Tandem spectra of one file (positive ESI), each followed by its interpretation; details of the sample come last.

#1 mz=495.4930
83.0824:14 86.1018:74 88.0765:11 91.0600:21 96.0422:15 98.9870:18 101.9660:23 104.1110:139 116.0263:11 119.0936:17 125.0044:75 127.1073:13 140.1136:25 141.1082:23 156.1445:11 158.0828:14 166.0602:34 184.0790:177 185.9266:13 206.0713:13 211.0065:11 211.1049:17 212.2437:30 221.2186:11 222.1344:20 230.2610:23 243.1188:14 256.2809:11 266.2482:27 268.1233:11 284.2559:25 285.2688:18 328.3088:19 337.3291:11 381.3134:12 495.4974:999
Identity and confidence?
Fragments with one fitting formula: 158.0828 C7H12NO3+, 88.0765 C4H10NO+. Formula: undetermined. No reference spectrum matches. Retention 4.6 min.

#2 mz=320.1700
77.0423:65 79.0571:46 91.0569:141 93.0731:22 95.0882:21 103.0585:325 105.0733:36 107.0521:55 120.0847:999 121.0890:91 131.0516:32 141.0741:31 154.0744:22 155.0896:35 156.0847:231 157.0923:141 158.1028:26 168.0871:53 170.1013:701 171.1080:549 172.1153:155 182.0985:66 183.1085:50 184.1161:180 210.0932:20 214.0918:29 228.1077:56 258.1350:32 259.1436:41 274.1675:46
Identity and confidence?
Ranked ion formulas (unconfirmed): C18H26NO2S+, score 0.88. If right, neutral C18H25NO2S, [M+H]+. Assuming C18H26NO2S+: peaks explained: 228.1077 C11H18NO2S+, 184.1161 C10H18NS+, 182.0985 C13H12N+, 170.1013 C9H16NS+, 156.0847 C8H14NS+, 120.0847 C5H14NS+, 103.0585 C5H11S+, 77.0423 C3H9S+. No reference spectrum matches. Retention 5.2 min.

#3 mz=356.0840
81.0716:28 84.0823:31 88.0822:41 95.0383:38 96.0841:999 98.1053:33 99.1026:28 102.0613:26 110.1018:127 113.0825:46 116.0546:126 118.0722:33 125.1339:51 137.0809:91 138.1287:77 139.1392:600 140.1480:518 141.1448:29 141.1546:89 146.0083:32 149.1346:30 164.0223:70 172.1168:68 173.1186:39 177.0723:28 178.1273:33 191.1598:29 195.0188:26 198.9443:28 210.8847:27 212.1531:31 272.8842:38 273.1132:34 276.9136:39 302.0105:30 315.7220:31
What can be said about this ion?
Fragments with one fitting formula: 138.1287 C9H16N+, 125.1339 C9H17+. Formula: undetermined. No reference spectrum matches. Retention 7.0 min.

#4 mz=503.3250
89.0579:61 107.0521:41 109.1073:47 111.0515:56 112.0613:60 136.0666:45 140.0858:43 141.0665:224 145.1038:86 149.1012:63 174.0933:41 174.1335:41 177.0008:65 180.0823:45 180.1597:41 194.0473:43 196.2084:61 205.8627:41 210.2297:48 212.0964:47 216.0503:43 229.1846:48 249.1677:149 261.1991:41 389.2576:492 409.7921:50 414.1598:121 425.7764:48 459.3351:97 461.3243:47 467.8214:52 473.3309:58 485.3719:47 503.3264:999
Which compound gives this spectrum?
Mass differences fit CO2 to 459.3351. Fragments with one fitting formula: 141.0665 C6H9N2O2+. Formula: undetermined. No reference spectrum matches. Retention 7.0 min.

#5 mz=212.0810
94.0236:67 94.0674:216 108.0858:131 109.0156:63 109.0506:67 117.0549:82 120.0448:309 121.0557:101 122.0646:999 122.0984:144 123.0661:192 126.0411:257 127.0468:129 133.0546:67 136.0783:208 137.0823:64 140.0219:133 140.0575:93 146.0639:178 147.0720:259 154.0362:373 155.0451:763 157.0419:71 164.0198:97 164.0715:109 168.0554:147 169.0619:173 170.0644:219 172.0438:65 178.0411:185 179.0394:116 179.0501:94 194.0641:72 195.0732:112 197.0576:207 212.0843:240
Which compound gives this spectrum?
Fragments with one fitting formula: 169.0619 C7H9N2O3+, 117.0549 C5H9O3+. Formula: undetermined. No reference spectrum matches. Retention 4.7 min.

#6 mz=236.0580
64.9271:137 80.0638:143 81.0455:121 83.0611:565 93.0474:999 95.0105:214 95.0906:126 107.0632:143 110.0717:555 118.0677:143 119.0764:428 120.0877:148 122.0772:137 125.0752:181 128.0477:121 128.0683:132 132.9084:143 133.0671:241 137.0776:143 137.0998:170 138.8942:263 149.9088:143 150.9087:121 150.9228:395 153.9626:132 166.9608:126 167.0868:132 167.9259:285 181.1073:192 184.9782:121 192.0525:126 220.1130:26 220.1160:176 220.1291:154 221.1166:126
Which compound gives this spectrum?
Fragments with one fitting formula: 110.0717 C5H8N3+, 83.0611 C4H7N2+, 81.0455 C4H5N2+. Formula: undetermined. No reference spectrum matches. Retention 4.2 min.

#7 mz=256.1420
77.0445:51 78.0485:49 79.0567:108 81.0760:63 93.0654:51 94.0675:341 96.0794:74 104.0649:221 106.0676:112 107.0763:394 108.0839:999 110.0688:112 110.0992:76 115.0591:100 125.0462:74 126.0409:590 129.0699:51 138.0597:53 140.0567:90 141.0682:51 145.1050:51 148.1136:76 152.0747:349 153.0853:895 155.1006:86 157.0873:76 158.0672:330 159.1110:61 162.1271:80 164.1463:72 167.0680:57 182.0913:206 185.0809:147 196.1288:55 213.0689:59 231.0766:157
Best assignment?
Fragments with one fitting formula: 148.1136 C10H14N+. Formula: undetermined. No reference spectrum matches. Retention 4.3 min.

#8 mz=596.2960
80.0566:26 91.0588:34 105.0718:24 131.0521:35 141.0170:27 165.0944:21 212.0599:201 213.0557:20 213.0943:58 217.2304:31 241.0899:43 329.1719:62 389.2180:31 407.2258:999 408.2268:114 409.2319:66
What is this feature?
Ranked ion formulas (unconfirmed): C34H41F3N3OS+, score 0.28. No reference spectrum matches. Retention 3.0 min.

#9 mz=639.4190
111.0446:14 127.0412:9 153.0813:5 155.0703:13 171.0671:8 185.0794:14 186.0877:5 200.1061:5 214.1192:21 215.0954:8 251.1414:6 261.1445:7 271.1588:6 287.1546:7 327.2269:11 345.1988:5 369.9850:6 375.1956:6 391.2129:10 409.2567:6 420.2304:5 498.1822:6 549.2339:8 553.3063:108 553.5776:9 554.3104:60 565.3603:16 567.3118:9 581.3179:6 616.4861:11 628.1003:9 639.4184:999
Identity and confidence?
Likely formula C35H58O10 ([M+H]+, ion C35H59O10+). A better scan would help confirm this. Retention 6.5 min.
Peak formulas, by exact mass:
111.0446 = C6H7O2+
171.0671 = C8H11O4+
391.2129 = C22H31O6+
553.3063 = C29H45O10+ (loss of C6H14)
554.3104 = C29H46O10+•
639.4184 = precursor
Ranked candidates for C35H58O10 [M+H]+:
CCCCCCC1C(=O)OC(C)C(O)C=CC=CC=CC=CC=C(C)C(O)CC(O)CC(O)CC(O)CC(O)CC(O)CC1O: 0.18
none of these: 0.82

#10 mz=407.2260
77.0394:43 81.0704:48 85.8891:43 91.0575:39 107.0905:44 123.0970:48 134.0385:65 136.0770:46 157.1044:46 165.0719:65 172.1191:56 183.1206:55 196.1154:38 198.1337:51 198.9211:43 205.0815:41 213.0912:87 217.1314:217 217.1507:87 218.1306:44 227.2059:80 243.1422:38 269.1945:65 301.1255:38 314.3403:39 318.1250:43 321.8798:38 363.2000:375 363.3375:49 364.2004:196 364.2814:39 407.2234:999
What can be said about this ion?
Fragments with one fitting formula: 136.0770 C8H10NO+, 81.0704 C6H9+, 77.0394 C6H5+. Formula: undetermined. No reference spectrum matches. Retention 5.8 min.

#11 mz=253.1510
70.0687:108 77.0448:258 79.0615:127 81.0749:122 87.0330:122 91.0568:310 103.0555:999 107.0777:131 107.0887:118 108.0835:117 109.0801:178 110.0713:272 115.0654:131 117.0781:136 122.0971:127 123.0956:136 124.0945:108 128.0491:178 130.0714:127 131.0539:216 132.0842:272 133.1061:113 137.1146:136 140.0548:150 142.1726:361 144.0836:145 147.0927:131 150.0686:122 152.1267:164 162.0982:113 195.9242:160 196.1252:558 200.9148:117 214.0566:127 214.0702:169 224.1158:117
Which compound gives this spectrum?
Fragments with one fitting formula: 147.0927 C9H11N2+. Formula: undetermined. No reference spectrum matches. Retention 4.1 min.

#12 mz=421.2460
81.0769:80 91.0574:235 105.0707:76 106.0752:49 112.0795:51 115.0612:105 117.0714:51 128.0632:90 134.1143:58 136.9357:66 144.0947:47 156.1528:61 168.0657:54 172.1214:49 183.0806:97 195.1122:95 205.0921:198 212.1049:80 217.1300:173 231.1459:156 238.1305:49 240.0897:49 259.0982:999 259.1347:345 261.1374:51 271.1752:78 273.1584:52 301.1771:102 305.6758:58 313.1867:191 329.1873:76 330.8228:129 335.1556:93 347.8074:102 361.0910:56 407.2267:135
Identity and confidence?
Fragments with one fitting formula: 117.0714 C9H9+, 105.0707 C8H9+. Formula: undetermined. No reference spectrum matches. Retention 3.2 min.

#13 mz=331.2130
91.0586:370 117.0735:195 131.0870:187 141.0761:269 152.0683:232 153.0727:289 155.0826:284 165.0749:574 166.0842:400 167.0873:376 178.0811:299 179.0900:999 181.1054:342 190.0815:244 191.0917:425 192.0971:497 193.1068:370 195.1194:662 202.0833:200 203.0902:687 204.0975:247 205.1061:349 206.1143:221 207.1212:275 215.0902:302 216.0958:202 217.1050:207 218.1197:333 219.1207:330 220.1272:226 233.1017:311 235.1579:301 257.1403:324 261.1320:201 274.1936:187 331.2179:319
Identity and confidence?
Fragments with one fitting formula: 155.0826 C7H11N2O2+, 131.0870 C10H11+. Formula: undetermined. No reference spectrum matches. Retention 2.5 min.

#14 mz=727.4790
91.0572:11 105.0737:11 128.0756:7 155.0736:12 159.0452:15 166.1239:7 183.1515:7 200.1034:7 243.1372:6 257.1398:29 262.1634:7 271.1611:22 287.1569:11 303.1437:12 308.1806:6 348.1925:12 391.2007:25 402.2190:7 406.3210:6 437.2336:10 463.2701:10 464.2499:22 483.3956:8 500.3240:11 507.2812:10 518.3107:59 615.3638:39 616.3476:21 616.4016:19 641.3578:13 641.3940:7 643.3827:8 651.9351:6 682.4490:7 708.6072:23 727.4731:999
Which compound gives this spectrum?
Fragments with one fitting formula: 166.1239 C10H16NO+. Formula: undetermined. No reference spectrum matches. Retention 6.5 min.

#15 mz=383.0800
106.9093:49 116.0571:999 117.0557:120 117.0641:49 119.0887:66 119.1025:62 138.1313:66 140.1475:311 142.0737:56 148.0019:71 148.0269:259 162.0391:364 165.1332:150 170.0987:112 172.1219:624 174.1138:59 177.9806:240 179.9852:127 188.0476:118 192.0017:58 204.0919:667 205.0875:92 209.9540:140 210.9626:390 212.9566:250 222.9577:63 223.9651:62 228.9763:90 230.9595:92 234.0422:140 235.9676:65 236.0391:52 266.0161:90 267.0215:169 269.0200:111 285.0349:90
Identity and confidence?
Fragments with one fitting formula: 174.1138 C8H16NO3+, 117.0557 C5H9O3+. Formula: undetermined. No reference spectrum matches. Retention 8.0 min.

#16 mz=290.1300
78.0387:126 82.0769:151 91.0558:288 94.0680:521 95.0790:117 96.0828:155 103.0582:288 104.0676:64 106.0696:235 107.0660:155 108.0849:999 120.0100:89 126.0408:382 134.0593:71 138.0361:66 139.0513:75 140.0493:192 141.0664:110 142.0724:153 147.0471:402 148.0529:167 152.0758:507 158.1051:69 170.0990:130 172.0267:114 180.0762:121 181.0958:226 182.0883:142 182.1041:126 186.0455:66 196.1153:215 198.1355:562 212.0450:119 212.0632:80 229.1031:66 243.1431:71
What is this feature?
Fragments with one fitting formula: 141.0664 C6H9N2O2+, 139.0513 C6H7N2O2+. Formula: undetermined. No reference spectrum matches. Retention 4.1 min.

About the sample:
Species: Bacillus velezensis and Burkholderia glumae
Mass spectrometer: Xevo G2 Q-Tof
Preparation in this study: Extracts from agar cultures analysed by LC-MS on a Xevo G2 Q-Tof, centroid data; three injections per sample.
Sample metadata: treatment: co-culture with B. glumae; setting: interaction zone
Project: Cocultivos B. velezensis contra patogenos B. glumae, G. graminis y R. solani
